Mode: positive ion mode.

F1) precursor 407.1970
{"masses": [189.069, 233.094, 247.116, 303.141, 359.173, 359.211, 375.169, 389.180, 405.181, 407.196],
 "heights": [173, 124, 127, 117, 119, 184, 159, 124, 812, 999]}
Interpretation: Ion formula probably C24H27N2O4+. Retention time: 107 s.

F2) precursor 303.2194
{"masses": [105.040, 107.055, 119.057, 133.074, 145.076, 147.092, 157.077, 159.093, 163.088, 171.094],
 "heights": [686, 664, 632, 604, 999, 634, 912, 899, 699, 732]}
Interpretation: Small ions: 147.092 C9H11N2+, 145.076 C9H9N2+. Retention time: 108 s.

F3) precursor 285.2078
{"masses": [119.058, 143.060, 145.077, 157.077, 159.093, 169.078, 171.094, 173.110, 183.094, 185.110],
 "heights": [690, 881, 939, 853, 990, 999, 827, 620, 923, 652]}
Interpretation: Small ions: 145.077 C9H9N2+. Retention time: 109 s.

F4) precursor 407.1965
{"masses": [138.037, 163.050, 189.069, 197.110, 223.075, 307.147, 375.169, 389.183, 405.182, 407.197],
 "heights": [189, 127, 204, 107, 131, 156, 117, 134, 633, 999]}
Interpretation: Precursor loses CH4O to 375.169. Retention time: 109 s.

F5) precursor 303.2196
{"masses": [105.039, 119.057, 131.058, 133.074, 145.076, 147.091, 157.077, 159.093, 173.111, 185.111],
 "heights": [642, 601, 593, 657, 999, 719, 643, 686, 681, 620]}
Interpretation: Small ions: 145.076 C9H9N2+. Retention time: 111 s.

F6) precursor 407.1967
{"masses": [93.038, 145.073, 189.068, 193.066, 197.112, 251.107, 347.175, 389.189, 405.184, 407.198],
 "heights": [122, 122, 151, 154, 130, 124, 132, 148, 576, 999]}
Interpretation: Precursor loses C2H4O2 to 347.175. Retention time: 111 s.

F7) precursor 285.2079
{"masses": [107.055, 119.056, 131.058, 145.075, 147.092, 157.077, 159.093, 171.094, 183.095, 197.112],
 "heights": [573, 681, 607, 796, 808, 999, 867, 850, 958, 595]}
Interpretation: Small ions: 147.092 C9H11N2+. Retention time: 112 s.

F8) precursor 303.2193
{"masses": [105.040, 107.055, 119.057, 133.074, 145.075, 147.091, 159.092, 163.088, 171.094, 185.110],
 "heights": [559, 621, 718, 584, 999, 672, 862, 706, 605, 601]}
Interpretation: Small ions: 159.092 C10H11N2+, 147.091 C9H11N2+. Retention time: 112 s.

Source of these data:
Organism or sample type: Sarcophyton glaucum
Mass spectrometer: maXis
Study design: Extracts of soft corals collected around an island in Indonesia were profiled by LC-MS/MS for molecular networking of diterpenoids such as cembranes. Samples are individual coral colonies plus reference samples, with no experimental intervention.
Setting: marine, 5-30 m depth
Material: soft coral, dried
Extract: dichloromethane-methanol (1:1)
Method: C18 reverse phase, ESI positive, maXis
Study: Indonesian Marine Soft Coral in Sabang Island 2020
